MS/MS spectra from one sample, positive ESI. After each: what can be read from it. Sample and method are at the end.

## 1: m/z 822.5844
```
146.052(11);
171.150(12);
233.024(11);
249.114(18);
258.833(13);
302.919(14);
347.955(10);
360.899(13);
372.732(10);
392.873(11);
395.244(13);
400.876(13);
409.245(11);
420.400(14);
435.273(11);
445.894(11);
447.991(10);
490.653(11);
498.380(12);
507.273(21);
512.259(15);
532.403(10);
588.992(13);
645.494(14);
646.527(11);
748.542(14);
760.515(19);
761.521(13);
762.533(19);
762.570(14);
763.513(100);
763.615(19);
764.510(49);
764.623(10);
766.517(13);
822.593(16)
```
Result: Neutral losses: C3H9N to 763.513. Retention time: 567 s.

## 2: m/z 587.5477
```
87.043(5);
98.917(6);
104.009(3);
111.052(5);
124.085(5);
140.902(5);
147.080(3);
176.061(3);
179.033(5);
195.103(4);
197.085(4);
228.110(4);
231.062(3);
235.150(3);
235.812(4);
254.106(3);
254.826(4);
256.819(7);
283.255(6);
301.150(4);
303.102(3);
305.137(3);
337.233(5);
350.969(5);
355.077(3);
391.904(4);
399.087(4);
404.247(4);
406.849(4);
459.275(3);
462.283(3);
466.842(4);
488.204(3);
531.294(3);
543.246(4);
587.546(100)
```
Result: Tentative composition C36H72N2NaO2+. This ion alone may not settle the call. Retention time: 632 s.

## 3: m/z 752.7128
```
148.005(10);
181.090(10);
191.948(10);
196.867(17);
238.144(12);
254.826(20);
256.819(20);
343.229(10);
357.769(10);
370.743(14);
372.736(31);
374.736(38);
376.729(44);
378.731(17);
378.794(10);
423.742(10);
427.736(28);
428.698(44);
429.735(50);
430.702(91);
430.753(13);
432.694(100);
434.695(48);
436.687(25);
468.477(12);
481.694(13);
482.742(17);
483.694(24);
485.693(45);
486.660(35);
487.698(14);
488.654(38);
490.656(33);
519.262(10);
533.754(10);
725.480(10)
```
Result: Tentative composition C47H94NO5+. Much of the strong signal is not assigned to this ion. Retention time: 645 s.

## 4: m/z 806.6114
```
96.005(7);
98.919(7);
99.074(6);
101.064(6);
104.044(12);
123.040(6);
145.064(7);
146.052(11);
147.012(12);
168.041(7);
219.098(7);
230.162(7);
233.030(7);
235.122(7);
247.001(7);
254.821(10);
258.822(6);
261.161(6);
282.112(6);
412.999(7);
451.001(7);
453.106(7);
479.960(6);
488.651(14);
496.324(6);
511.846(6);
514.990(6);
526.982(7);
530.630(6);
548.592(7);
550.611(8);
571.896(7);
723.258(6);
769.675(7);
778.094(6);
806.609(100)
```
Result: Tentative composition C45H85NNaO9+. This ion alone may not settle the call. Retention time: 678 s.

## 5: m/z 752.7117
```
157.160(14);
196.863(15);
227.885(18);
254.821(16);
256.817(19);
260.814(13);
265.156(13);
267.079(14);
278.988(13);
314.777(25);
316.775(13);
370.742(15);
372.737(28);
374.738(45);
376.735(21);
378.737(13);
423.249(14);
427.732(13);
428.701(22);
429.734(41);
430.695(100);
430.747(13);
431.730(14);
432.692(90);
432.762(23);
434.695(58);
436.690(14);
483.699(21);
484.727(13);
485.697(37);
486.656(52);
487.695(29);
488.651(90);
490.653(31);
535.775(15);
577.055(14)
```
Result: Tentative composition C47H94NO5+. Much of the strong signal is not assigned to this ion. Retention time: 680 s.

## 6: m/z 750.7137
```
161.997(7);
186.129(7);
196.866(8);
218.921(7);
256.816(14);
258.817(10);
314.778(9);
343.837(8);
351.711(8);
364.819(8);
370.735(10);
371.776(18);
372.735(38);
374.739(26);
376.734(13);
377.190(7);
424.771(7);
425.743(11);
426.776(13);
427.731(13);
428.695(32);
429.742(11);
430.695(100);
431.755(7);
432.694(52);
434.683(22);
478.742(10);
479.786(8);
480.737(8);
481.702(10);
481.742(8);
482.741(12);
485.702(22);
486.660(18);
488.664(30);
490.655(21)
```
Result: Tentative composition C51H92NO2+. Much of the strong signal is not assigned to this ion. Retention time: 681 s.

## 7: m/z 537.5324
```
58.977(7);
60.034(6);
72.100(7);
80.945(7);
90.973(11);
100.976(6);
104.100(7);
145.934(6);
171.014(8);
172.087(8);
213.005(7);
216.083(9);
216.922(8);
232.981(7);
234.020(9);
238.162(7);
239.154(6);
241.039(8);
244.937(6);
254.248(7) C16H32NO+;
262.862(7);
270.314(6) C18H40N+;
272.128(6);
281.293(19) C18H37N2+;
282.144(7);
282.277(100) C18H36NO+;
283.281(31);
295.953(6);
299.310(18);
300.311(6);
305.251(7);
327.395(7);
334.024(7);
412.186(6);
520.534(6);
534.459(7)
```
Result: Likely formula C34H68N2O2 ([M+H]+, ion C34H69N2O2+). A better scan would help confirm this. Retention time: 730 s.
Candidates for C34H68N2O2 [M+H]+, with the chance of each: N-[2-(hexadecanoylamino)ethyl]hexadecanamide, CCCCCCCCCCCCCCCC(=O)NCCNC(=O)CCCCCCCCCCCCCCC: 0.15; other: 0.85

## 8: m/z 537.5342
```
75.042(3);
105.066(4) C3H9N2O2+;
122.919(4);
123.082(4);
133.080(5);
181.020(3);
184.886(4);
192.209(3);
198.861(3);
206.890(4);
216.922(3);
233.022(4);
240.268(4);
247.113(4);
254.246(5) C16H32NO+;
256.822(4);
260.938(3);
264.851(3);
281.293(23) C18H37N2+;
282.277(100) C18H36NO+;
282.338(4);
283.280(22);
284.326(4);
285.081(3);
285.245(3);
286.001(3);
299.302(19);
300.311(7);
309.325(3);
310.307(3);
343.066(4);
357.065(3);
363.248(4);
378.104(4);
447.137(4);
492.532(4)
```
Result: Tentative composition C34H69N2O2+. A better scan would help confirm this. Retention time: 731 s.
Candidates for C34H68N2O2 [M+H]+, with the chance of each: N-[2-(hexadecanoylamino)ethyl]hexadecanamide, CCCCCCCCCCCCCCCC(=O)NCCNC(=O)CCCCCCCCCCCCCCC: 0.15; 2-hexyl-N-[2-(2-hexyldecanoylamino)ethyl]decanamide, CCCCCCCCC(CCCCCC)C(=O)NCCNC(=O)C(CCCCCC)CCCCCCCC: 0.03; other: 0.82

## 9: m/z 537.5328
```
82.941(2);
105.003(2);
190.021(2);
203.150(2);
219.059(2);
254.247(3);
281.294(22) C18H37N2+;
282.277(100) C18H36NO+;
283.281(20);
284.282(4);
299.302(27);
300.307(6);
537.536(3) C34H69N2O2+ (precursor)
```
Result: Tentative composition C34H69N2O2+. A better scan would help confirm this. Retention time: 735 s.
Candidates for C34H68N2O2 [M+H]+, with the chance of each: N-[2-(hexadecanoylamino)ethyl]hexadecanamide, CCCCCCCCCCCCCCCC(=O)NCCNC(=O)CCCCCCCCCCCCCCC: 0.15; 2-hexyl-N-[2-(2-hexyldecanoylamino)ethyl]decanamide, CCCCCCCCC(CCCCCC)C(=O)NCCNC(=O)C(CCCCCC)CCCCCCCC: 0.03; other: 0.82

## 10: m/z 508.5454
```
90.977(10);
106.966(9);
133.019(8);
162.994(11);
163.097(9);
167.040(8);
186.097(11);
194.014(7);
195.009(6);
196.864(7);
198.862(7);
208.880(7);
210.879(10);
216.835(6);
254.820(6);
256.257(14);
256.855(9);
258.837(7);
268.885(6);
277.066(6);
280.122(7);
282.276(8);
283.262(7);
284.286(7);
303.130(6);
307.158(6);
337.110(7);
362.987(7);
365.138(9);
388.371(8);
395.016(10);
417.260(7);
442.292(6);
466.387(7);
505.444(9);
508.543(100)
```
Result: Tentative composition C34H70NO+. A better scan would help confirm this. Retention time: 755 s.

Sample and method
Source: Porites
MS platform: maXis
Study design: Coral (Porites) samples were collected to allow 3D visualization of the coral metabolome.
Sample metadata: material: coral tissue
Dataset: 3D Coral Metabolomics
Accession: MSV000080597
